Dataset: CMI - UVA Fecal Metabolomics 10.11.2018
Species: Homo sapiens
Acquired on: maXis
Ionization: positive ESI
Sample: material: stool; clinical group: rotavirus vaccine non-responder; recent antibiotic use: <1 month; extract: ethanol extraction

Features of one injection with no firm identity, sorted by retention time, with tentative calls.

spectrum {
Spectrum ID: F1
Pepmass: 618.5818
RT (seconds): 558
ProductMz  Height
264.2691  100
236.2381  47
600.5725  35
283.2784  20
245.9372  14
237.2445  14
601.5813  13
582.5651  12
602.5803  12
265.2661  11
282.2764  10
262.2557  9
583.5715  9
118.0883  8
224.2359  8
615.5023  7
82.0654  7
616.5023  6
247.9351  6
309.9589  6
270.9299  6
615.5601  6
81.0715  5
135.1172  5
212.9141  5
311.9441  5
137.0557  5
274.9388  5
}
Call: C40H76NO3+; most likely C40H75NO3 as [M+H]+. No structure assigned. Class: Sphingolipids.
Peak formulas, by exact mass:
  82.0654 = C5H8N+
  135.1172 = C10H15+
  236.2381 = C16H30N+
  264.2691 = C18H34N+
  600.5725 = C40H74NO2+ (H2O lost)
  601.5813 = C40H75NO2+•

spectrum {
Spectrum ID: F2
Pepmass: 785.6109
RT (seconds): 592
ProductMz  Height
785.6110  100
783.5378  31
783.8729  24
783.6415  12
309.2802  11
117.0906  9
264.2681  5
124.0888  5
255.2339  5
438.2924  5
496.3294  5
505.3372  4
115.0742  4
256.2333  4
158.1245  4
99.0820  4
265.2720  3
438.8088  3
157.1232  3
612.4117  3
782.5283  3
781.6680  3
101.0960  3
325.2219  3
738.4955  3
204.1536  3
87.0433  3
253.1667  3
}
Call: Fragments with one fitting formula: 157.1232 C9H17O2+. Formula: undetermined. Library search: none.

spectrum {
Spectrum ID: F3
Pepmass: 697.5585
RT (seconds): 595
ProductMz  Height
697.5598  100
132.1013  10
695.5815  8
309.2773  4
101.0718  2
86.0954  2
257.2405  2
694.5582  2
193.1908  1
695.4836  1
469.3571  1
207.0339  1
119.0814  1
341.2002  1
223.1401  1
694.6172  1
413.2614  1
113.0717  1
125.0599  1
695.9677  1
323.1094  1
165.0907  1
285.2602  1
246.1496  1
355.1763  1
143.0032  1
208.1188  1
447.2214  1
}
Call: Fragments with one fitting formula: 125.0599 C7H9O2+, 119.0814 C4H11N2O2+, 113.0717 C5H9N2O+, 101.0718 C4H9N2O+. Formula: undetermined. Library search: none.
